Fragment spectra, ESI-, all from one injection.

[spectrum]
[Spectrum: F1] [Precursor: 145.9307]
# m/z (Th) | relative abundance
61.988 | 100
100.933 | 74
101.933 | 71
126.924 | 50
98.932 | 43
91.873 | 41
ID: Reads as inorganic or metal-containing ion. Eluted at 234 s. CE 35.

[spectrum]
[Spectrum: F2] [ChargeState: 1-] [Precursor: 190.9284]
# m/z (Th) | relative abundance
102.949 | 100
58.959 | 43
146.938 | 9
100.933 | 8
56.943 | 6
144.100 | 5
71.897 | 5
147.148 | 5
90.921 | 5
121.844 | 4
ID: Reads as inorganic or metal-containing ion. Eluted at 240 s. CE 35.

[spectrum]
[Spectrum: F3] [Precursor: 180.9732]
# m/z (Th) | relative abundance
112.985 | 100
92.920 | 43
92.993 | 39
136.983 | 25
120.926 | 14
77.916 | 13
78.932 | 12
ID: [M-H+HCOONa]- of C2HF3O2, probably Trifluoroacetic acid, O=C(O)C(F)(F)F. Another ion of the same compound would help confirm this. Eluted at 226 s. CE 35.
Peaks: 112.985 C2F3O2- (loss of CHNaO2); 136.983 C2HF3NaO2- (loss of CO2)

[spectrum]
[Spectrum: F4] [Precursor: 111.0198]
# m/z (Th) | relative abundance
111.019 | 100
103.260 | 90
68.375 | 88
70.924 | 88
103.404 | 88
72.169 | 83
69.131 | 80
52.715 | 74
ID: Ion formula probably C4H3N2O2-. Possibly formed in the source. Much of the strong signal is not assigned to this ion. Eluted at 231 s. CE 35.

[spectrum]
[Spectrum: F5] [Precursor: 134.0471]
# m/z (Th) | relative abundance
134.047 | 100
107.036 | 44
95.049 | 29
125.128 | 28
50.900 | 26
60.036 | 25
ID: Ion formula probably C5H4N5-. A better scan would help confirm this. Eluted at 235 s. CE 35.

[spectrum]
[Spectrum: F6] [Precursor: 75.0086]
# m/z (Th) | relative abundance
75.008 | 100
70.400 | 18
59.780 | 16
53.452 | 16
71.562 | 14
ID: Composition C2H3O3-; not identified further. A better scan would help confirm this. Eluted at 243 s. CE 35.

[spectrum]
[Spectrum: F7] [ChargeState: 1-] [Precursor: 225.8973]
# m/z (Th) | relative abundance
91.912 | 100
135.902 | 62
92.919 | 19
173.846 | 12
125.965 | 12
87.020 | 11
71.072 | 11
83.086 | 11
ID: Reads as inorganic or metal-containing ion. Eluted at 226 s. CE 35.

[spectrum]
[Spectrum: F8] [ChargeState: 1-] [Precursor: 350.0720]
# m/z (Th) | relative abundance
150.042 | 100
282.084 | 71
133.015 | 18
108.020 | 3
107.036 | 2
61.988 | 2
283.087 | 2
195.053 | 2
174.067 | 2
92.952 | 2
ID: Tentatively Guanosine, Nc1nc2c(ncn2C2OC(CO)C(O)C2O)c(=O)[nH]1 or a related isomer (C10H13N5O5, [M-H+HCOONa]-). Another ion of the same compound would help confirm this. Eluted at 237 s. CE 35.
Peaks: 150.042 C5H4N5O-; 282.084 C10H12N5O5- (loss of CHNaO2)

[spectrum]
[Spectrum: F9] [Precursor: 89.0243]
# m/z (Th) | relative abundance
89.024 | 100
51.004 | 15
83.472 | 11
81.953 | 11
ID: Ion formula probably C3H5O3-. Possibly formed in the source. Eluted at 239 s. CE 35.

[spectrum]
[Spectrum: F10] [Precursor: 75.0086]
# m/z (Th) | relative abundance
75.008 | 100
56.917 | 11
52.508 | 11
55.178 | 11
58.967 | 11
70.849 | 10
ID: Composition C2H3O3-; not identified further. A better scan would help confirm this. Eluted at 238 s. CE 35.

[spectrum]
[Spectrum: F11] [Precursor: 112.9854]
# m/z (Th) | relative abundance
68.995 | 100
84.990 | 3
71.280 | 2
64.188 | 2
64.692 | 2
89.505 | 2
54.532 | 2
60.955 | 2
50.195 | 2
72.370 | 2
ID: Tentatively Trifluoroacetic acid, O=C(O)C(F)(F)F (C2HF3O2, [M-H]-). Eluted at 232 s. CE 35.
Peaks: 68.995 CF3- (loss of CO2)
Candidates for C2HF3O2 [M-H]-, with the chance of each: 0.51 Trifluoroacetic acid, O=C(O)C(F)(F)F; 0.49 not listed

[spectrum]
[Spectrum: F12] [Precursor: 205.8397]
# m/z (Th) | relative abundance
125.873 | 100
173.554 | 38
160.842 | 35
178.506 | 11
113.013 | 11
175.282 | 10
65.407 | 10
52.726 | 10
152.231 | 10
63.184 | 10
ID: Reads as inorganic or metal-containing ion. A better scan would help confirm this. Eluted at 233 s. CE 35.

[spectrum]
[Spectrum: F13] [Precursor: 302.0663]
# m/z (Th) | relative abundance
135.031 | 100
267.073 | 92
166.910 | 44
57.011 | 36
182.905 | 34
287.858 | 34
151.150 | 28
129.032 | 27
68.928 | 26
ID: Ion formula probably C10H13ClN5O4-. Another ion of the same compound would help confirm this. Much of the strong signal is not assigned to this ion. Eluted at 234 s. CE 35.

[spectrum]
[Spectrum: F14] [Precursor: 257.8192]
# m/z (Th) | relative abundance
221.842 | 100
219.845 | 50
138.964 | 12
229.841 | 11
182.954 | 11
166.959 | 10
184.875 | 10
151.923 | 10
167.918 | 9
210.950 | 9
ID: Reads as inorganic or metal-containing ion. Eluted at 235 s. CE 35.

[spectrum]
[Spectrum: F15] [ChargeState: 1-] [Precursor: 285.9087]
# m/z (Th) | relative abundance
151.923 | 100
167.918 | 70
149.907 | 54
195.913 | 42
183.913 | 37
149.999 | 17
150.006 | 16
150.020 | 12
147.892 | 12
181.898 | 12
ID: Reads as inorganic or metal-containing ion. Eluted at 228 s. CE 35.

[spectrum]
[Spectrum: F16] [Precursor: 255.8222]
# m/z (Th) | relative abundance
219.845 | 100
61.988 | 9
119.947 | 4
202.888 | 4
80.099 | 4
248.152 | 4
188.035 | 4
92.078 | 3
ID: Reads as inorganic or metal-containing ion. A better scan would help confirm this. Eluted at 229 s. CE 35.

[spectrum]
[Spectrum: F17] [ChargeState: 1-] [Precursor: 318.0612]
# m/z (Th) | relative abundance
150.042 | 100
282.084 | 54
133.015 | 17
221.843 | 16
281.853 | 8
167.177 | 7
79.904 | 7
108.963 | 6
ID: [M+Cl]- of C10H13N5O5, probably Guanosine, Nc1nc2c(ncn2C2OC(CO)C(O)C2O)c(=O)[nH]1. Class: Purine nucleosides. Eluted at 239 s. CE 35.
Peaks: 150.042 C5H4N5O- from *n1cnc2c(=O)[nH]c(N)nc21; 282.084 C10H12N5O5- (loss of HCl)
Candidates for C10H13N5O5 [M+Cl]-, with the chance of each: 0.86 Guanosine, Nc1nc2c(ncn2C2OC(CO)C(O)C2O)c(=O)[nH]1; 0.14 not listed

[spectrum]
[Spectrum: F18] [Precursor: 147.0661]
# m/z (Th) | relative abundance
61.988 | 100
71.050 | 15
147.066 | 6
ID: Composition C6H11O4-; not identified further. Much of the strong signal is not assigned to this ion. The spectrum may be mixed. Eluted at 234 s. CE 35.

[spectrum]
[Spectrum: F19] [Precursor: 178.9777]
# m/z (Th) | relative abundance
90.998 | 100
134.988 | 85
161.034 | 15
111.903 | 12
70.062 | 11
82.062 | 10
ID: Reads as inorganic or metal-containing ion. A better scan would help confirm this. Eluted at 236 s. CE 35.

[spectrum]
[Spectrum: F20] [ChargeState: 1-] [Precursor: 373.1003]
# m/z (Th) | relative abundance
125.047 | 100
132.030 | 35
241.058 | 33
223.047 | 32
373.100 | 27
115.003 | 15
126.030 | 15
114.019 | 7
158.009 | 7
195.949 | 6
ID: Tentatively Nc1c(C(=O)NC(CC(=O)O)C(=O)O)ncn1C1OC(CO)C(O)C1O (C13H18N4O9, [M-H]-). Class: Purine nucleosides. Eluted at 245 s. CE 35.
Peaks: 114.019 C4H4NO3-; 115.003 C4H3O4-; 125.047 C4H5N4O-; 126.030 C4H4N3O2-; 132.030 C4H6NO4-; 158.009 C5H4NO5-; 223.047 C8H7N4O4-; 241.058 C8H9N4O5-; 373.100 C13H17N4O9- precursor
Candidates for C13H18N4O9 [M-H]-, with the chance of each: 0.55 Nc1c(C(=O)NC(CC(=O)O)C(=O)O)ncn1C1OC(CO)C(O)C1O; 0.45 not listed

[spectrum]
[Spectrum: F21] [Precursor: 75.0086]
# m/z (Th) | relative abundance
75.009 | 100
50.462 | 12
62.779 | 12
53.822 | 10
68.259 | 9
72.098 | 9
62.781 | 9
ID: Composition C2H3O3-; not identified further. A better scan would help confirm this. Eluted at 227 s. CE 35.

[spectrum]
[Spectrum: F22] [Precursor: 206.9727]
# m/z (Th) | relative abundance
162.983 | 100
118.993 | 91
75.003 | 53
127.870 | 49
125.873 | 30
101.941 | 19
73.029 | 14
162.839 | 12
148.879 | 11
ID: Reads as inorganic or metal-containing ion. Eluted at 245 s. CE 35.

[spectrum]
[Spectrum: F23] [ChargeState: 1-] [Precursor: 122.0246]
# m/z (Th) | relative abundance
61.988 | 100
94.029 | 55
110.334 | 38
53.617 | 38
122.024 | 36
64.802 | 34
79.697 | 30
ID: Ion formula probably C6H4NO2-. Much of the strong signal is not assigned to this ion. Eluted at 227 s. CE 35.

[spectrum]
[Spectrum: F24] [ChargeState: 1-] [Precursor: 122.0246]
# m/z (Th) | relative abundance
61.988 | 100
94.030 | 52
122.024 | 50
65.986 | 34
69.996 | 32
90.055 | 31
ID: Ion formula probably C6H4NO2-. A better scan would help confirm this. Much of the strong signal is not assigned to this ion. Eluted at 233 s. CE 35.

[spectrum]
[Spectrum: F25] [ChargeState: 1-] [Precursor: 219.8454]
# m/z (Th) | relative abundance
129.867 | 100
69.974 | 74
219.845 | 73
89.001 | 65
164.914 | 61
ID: Reads as inorganic or metal-containing ion. Eluted at 241 s. CE 35.

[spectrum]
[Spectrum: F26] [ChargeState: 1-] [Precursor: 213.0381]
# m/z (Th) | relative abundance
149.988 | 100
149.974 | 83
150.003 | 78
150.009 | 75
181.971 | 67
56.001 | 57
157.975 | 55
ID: Ion formula probably C7H10NaO6-. Another ion of the same compound would help confirm this. Much of the strong signal is not assigned to this ion. Eluted at 229 s. CE 35.

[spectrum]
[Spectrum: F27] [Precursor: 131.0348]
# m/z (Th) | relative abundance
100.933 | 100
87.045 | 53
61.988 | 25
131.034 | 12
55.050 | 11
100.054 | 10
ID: Ion formula probably C5H7O4-. Much of the strong signal is not assigned to this ion. Eluted at 243 s. CE 35.

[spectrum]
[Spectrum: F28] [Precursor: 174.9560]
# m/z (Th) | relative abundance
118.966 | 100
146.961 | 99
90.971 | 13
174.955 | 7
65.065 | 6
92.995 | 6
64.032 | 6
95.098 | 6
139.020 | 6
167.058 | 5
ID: Reads as calcium adduct ion (CaC3H3O6-). Eluted at 244 s. CE 35.

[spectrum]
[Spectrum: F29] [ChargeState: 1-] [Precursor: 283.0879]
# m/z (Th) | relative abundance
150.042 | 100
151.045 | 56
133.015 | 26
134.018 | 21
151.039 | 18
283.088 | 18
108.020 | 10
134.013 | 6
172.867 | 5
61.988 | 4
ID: Tentatively Guanosine, Nc1nc2c(ncn2C2OC(CO)C(O)C2O)c(=O)[nH]1 (C10H13N5O5, [M-H]-). Class: Purine nucleosides. What was isolated is the M+1 isotope of that ion. Eluted at 238 s. CE 35.

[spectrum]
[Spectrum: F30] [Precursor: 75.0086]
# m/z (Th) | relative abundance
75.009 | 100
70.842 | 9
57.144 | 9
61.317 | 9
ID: Composition C2H3O3-; not identified further. A better scan would help confirm this. Eluted at 232 s. CE 35.

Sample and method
Sample origin: Vibrio cholerae
Mass spectrometer: Thermo Fusion Orbitrap
Study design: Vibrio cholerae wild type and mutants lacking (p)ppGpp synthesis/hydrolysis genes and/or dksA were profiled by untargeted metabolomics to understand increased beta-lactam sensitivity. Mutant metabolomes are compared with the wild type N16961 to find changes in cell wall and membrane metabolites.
Strain: N16961 background
Material: bacterial cells
Method: rp neg
Sample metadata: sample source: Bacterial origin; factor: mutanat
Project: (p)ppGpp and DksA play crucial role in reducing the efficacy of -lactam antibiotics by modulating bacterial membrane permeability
